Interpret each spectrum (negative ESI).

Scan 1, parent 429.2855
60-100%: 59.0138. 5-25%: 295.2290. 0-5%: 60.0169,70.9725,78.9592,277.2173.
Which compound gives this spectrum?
Ion C23H41O7-, likely [M-H]- of C23H42O7; structure open. Class: Fatty Acyls. Estimated probability 0.73. Energy setting: 27.5.
Peak formulas, by exact mass: 59.0138 C2H3O2- | 295.2290 C18H31O3-

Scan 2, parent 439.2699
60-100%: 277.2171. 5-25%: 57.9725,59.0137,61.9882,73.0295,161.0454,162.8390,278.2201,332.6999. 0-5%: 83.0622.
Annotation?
The ion is C24H39O7-. Energy setting: 27.5.

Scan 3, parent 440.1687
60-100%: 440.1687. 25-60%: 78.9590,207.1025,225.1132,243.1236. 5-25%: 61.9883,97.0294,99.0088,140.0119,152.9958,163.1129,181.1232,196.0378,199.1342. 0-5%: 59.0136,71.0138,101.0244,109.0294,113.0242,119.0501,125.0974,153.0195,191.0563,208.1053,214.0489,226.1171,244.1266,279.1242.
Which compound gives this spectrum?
Small ions: 125.0974 C8H13O-, 109.0294 C6H5O2-, 99.0088 C4H3O3-, 97.0294 C5H5O2-, 59.0136 C2H3O2-. No confident formula. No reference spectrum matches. Energy setting: 27.5.

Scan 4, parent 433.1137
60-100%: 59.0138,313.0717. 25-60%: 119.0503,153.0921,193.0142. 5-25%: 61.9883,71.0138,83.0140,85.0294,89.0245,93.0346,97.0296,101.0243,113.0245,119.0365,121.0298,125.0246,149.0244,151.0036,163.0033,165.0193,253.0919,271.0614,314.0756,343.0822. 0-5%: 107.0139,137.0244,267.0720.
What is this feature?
Likely 8-C-Glucosylnaringenin, O=C1CC(c2ccc(O)cc2)Oc2c1c(O)cc(O)c2C1OC(CO)C(O)C(O)C1O or a close isomer (C21H22O10, [M-H]-). Class: Flavonoids. Estimated probability 0.83. Energy setting: 27.5.
Peak formulas, by exact mass: 59.0138 C2H3O2- | 71.0138 C3H3O2- | 83.0140 C4H3O2- | 85.0294 C4H5O2- | 89.0245 C3H5O3- | 93.0346 C6H5O- | 97.0296 C5H5O2- | 101.0243 C4H5O3- | 113.0245 C5H5O3- | 119.0503 C8H7O- | 121.0298 C7H5O2- | 125.0246 C6H5O3- | 137.0244 C7H5O3- | 149.0244 C8H5O3- | 153.0921 C9H13O2- | 165.0193 C8H5O4- | 193.0142 C9H5O5- | 271.0614 C15H11O5- | 313.0717 C17H13O6- | 343.0822 C18H15O7-
Structure candidates for C21H22O10 [M-H]-, most likely first: Hemiphloin, O=C1CC(c2ccc(O)cc2)Oc2cc(O)c(C3OC(CO)C(O)C(O)C3O)c(O)c21: 0.17 | 8-C-Glucosylnaringenin, O=C1CC(c2ccc(O)cc2)Oc2c1c(O)cc(O)c2C1OC(CO)C(O)C(O)C1O: 0.13 | other: 0.70

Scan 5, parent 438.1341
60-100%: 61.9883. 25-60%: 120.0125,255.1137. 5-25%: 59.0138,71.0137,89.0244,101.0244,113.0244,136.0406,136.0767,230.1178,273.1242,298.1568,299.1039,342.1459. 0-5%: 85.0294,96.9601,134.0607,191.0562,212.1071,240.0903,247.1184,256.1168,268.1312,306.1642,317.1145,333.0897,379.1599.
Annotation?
Small ions: 113.0244 C5H5O3-, 101.0244 C4H5O3-, 89.0244 C3H5O3-, 71.0137 C3H3O2-, 59.0138 C2H3O2-. No confident formula. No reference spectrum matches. Energy setting: 27.5.

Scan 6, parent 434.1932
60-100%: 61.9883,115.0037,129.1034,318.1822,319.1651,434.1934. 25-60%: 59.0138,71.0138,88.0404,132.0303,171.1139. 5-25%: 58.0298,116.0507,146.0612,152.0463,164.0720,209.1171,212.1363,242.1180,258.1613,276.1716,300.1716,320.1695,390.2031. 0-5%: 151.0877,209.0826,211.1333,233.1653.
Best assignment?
Ion formula probably C21H28N3O7-. Estimated probability 0.88. Energy setting: 27.5.
Peak formulas, by exact mass: 58.0298 C2H4NO- | 59.0138 C2H3O2- | 71.0138 C3H3O2- | 88.0404 C3H6NO2- | 115.0037 C4H3O4- | 116.0507 C8H6N- | 129.1034 C6H13N2O- | 132.0303 C4H6NO4- | 146.0612 C9H8NO- | 151.0877 C8H11N2O- | 152.0463 C6H6N3O2- | 164.0720 C9H10NO2- | 171.1139 C8H15N2O2- | 209.0826 C11H13O4- | 209.1171 C10H15N3O2-• | 258.1613 C15H20N3O- | 300.1716 C17H22N3O2- | 318.1822 C17H24N3O3- | 434.1934 C21H28N3O7- precursor

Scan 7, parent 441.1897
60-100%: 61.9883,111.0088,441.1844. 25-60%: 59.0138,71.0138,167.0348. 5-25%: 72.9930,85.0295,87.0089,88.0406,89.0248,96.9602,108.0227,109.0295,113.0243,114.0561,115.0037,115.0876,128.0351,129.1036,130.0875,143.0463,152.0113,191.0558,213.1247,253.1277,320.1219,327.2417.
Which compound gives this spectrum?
Small ions: 143.0463 C5H7N2O3-, 130.0875 C6H12NO2-, 129.1036 C6H13N2O-, 115.0876 C5H11N2O-, 115.0037 C4H3O4-, 114.0561 C5H8NO2-, 113.0243 C5H5O3-, 111.0088 C5H3O3-, 109.0295 C6H5O2-, 89.0248 C3H5O3-, 88.0406 C3H6NO2-, 87.0089 C3H3O3-, 85.0295 C4H5O2-, 72.9930 C2HO3-, 71.0138 C3H3O2-, 59.0138 C2H3O2-. No confident formula. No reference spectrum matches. Energy setting: 27.5.

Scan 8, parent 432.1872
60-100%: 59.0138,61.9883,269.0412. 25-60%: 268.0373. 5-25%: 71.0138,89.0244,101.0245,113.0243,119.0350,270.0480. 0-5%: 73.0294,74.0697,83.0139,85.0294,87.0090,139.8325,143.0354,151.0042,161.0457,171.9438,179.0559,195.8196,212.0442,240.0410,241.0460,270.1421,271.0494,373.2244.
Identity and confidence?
Small ions: 113.0243 C5H5O3-, 101.0245 C4H5O3-, 89.0244 C3H5O3-, 71.0138 C3H3O2-, 59.0138 C2H3O2-. Commonly read as 89.0244 (lactate), though other structures fit. No confident formula. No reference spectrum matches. Energy setting: 27.5.

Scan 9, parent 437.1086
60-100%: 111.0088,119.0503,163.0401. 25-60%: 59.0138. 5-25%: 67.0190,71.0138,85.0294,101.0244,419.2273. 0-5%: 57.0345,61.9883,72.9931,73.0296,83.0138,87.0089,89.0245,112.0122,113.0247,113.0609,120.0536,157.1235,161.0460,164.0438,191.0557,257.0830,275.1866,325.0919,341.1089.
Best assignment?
Ion C20H21O11-, likely [M-H]- of C20H22O11; structure open. Estimated probability 0.77. Energy setting: 27.5.
Peak formulas, by exact mass: 59.0138 C2H3O2- | 67.0190 C4H3O- | 71.0138 C3H3O2- | 85.0294 C4H5O2- | 89.0245 C3H5O3- | 101.0244 C4H5O3- | 111.0088 C5H3O3- | 113.0247 C5H5O3- | 119.0503 C8H7O- | 163.0401 C9H7O3-

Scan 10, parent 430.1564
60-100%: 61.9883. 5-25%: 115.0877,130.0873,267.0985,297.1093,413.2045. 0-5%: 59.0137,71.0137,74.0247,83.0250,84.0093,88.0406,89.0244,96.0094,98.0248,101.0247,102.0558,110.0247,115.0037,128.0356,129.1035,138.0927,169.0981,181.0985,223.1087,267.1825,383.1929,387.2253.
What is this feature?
Small ions: 130.0873 C6H12NO2-, 115.0877 C5H11N2O-. No confident formula. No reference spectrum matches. Energy setting: 27.5.

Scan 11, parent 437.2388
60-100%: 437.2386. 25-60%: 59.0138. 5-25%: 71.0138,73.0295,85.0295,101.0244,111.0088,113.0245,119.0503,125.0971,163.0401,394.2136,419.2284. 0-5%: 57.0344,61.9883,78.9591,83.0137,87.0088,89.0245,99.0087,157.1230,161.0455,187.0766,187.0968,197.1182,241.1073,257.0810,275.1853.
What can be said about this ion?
Precursor loses H2O to 419.2284. Small ions: 125.0971 C8H13O-, 113.0245 C5H5O3-, 111.0088 C5H3O3-, 101.0244 C4H5O3-, 99.0087 C4H3O3-, 89.0245 C3H5O3-, 87.0088 C3H3O3-, 85.0295 C4H5O2-, 83.0137 C4H3O2-, 73.0295 C3H5O2-, 71.0138 C3H3O2-, 59.0138 C2H3O2-, 57.0344 C3H5O-. Commonly read as 113.0245 (hexuronic acid or hexose fragment), though other structures fit. No confident formula. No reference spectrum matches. Energy setting: 27.5.

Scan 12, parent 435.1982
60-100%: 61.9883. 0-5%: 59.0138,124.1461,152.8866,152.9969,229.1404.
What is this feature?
Tentative formulas, best first: C18H31N2O10- (score 0.47, explains 69%). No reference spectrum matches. Energy setting: 27.5.

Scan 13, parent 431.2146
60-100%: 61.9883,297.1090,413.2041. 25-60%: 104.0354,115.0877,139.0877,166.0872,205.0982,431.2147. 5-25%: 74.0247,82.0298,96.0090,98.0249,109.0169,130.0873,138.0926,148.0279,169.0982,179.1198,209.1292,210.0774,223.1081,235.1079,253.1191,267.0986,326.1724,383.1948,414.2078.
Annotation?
Ion formula probably C18H31N4O8-. Estimated probability 0.58. Energy setting: 27.5.
Peak formulas, by exact mass: 74.0247 C2H4NO2- | 82.0298 C4H4NO- | 96.0090 C4H2NO2- | 98.0249 C4H4NO2- | 104.0354 C3H6NO3- | 115.0877 C5H11N2O- | 130.0873 C6H12NO2- | 138.0926 C8H12NO- | 139.0877 C7H11N2O- | 148.0279 C7H4N2O2-• | 166.0872 C9H12NO2- | 169.0982 C8H13N2O2- | 179.1198 C10H15N2O- | 205.0982 C11H13N2O2- | 210.0774 C10H12NO4- | 267.0986 C12H15N2O5- | 326.1724 C15H24N3O5- | 383.1948 C17H27N4O6- | 413.2041 C18H29N4O7- | 431.2147 C18H31N4O8- precursor

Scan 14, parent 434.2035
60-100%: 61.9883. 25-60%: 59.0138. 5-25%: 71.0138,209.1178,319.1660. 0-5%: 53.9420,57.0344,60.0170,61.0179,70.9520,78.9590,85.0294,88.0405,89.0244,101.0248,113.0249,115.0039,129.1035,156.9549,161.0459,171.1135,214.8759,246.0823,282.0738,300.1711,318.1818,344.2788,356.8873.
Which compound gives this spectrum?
Small ions: 71.0138 C3H3O2-, 59.0138 C2H3O2-. No confident formula. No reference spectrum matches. Energy setting: 27.5.

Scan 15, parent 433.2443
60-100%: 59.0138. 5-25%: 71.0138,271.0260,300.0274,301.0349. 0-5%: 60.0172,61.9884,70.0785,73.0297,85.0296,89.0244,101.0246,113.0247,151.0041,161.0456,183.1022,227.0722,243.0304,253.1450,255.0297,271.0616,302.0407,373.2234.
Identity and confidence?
Ion formula probably C21H37O9-. Estimated probability 0.81. Energy setting: 27.5.
Peak formulas, by exact mass: 59.0138 C2H3O2- | 71.0138 C3H3O2-

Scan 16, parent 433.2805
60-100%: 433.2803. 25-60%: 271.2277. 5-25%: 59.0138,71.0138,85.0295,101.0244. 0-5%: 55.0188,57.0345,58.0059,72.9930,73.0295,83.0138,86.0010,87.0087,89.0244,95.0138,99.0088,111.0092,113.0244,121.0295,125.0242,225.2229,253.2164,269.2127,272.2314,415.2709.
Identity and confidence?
Ion C22H41O8-, likely [M-H]- of C22H42O8; structure open. Estimated probability 0.99. Energy setting: 27.5.
Peak formulas, by exact mass: 55.0188 C3H3O- | 57.0345 C3H5O- | 59.0138 C2H3O2- | 71.0138 C3H3O2- | 73.0295 C3H5O2- | 83.0138 C4H3O2- | 85.0295 C4H5O2- | 87.0087 C3H3O3- | 89.0244 C3H5O3- | 95.0138 C5H3O2- | 101.0244 C4H5O3- | 111.0092 C5H3O3- | 113.0244 C5H5O3- | 415.2709 C22H39O7- | 433.2803 C22H41O8- precursor
Structure candidates for C22H42O8 [M-H]-, most likely first: 16-(beta-glucopyranosyloxy)hexadecanoic acid, O=C(O)CCCCCCCCCCCCCCCOC1OC(CO)C(O)C(O)C1O: 0.11 | CCCCCCCCCCCCCCC(OC1OC(CO)C(O)C(O)C1O)C(=O)O (in silico): 0.03 | other: 0.86

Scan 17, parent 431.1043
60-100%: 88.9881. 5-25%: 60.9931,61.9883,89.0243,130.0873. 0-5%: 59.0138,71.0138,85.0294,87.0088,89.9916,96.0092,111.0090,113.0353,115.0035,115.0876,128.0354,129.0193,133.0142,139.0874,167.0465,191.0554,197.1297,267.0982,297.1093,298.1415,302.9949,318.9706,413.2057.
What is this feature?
Small ions: 130.0873 C6H12NO2-, 89.0243 C3H5O3-. No confident formula. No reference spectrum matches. Energy setting: 27.5.

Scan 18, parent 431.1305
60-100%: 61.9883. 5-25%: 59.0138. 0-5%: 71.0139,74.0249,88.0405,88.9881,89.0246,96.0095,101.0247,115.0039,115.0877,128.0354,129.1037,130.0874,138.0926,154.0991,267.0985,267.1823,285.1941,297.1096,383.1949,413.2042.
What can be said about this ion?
Small ions: 59.0138 C2H3O2-. Tentative formulas, best first: C17H23N2O11- (score 0.74, explains 81%). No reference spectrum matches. Energy setting: 27.5.

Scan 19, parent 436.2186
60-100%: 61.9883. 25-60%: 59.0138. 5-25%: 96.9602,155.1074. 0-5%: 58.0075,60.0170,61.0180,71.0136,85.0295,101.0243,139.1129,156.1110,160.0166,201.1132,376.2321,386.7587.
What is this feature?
Tentative formulas, best first: C19H34NO10- (score 0.85, explains 62%). If C19H34NO10-: assigned ions: 155.1074 C9H15O2-, 59.0138 C2H3O2-. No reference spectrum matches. Energy setting: 27.5.

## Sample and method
Species named by the depositors: Lycium chinense
Acquired on: Q Exactive
Study: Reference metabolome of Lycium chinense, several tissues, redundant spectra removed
